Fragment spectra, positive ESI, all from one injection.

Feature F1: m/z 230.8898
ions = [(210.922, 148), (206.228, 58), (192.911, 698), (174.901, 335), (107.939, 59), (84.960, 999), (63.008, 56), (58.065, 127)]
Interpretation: Likely inorganic or metal-containing ion. Retention time: 5.6 min.

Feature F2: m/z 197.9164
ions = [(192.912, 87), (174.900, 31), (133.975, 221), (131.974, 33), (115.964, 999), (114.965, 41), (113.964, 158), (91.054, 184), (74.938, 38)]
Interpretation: Likely inorganic or metal-containing ion. Retention time: 5.4 min.

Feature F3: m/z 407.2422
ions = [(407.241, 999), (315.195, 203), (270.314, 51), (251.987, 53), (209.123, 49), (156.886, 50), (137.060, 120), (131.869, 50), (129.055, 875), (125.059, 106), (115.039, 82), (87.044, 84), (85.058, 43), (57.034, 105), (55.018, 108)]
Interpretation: Ion formula probably C23H35O6+. Another ion of the same compound would help confirm this. Retention time: 5.6 min.
Assigned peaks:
- 55.018 = C3H3O+
- 57.034 = C3H5O+
- 87.044 = C4H7O2+
- 115.039 = C5H7O3+
- 125.059 = C7H9O2+
- 129.055 = C6H9O3+
- 137.060 = C8H9O2+
- 315.195 = C20H27O3+ (C3H8O3 lost)
- 407.241 = precursor

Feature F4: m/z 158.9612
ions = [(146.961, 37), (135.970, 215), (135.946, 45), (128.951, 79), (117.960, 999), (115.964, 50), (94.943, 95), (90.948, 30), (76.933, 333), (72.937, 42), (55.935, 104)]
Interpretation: Likely inorganic or metal-containing ion. Retention time: 5.5 min.

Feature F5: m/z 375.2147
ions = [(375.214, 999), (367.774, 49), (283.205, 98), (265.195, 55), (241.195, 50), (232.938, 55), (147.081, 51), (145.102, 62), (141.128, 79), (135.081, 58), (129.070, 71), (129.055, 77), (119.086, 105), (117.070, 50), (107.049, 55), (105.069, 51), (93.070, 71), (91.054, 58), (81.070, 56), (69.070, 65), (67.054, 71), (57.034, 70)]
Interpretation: Ion formula probably C20H32NaO5+. This scan alone may not settle the call. Retention time: 5.5 min.
Assigned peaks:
- 57.034 = C3H5O+
- 67.054 = C5H7+
- 69.070 = C5H9+
- 81.070 = C6H9+
- 91.054 = C7H7+
- 93.070 = C7H9+
- 105.069 = C8H9+
- 107.049 = C7H7O+
- 117.070 = C9H9+
- 119.086 = C9H11+
- 129.055 = C6H9O3+
- 129.070 = C10H9+
- 135.081 = C9H11O+
- 141.128 = C9H17O+
- 145.102 = C11H13+
- 147.081 = C10H11O+
- 241.195 = C18H25+ (C2H7NaO5 lost)
- 283.205 = C20H27O+ (H5NaO4 lost)
- 375.214 = precursor

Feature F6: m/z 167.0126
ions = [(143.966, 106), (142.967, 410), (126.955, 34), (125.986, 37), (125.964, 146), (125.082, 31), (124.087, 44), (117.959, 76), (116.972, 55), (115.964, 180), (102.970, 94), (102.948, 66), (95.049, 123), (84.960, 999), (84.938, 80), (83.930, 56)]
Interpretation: Likely inorganic or metal-containing ion. Retention time: 5.6 min.

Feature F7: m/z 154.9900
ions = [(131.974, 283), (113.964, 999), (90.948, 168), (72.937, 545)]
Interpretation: Likely inorganic or metal-containing ion. Retention time: 5.4 min.

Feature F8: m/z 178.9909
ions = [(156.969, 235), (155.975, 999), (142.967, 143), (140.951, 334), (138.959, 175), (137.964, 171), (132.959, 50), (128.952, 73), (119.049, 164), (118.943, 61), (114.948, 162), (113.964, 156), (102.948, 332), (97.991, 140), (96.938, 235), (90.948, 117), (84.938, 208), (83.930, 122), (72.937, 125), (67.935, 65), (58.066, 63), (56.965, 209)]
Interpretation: Likely inorganic or metal-containing ion. Retention time: 5.5 min.

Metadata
Organism or sample type: Mus musculus
Acquired on: Q Exactive
Preparation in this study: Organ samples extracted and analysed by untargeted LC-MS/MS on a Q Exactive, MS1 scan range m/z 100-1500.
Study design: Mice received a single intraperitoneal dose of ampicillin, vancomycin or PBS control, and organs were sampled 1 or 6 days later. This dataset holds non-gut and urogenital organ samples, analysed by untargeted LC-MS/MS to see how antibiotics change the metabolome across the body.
Run details: sex: female; material: heart
Study: ABX 3D Mouse Plates 22-28
Keywords: 3DMouse
MassIVE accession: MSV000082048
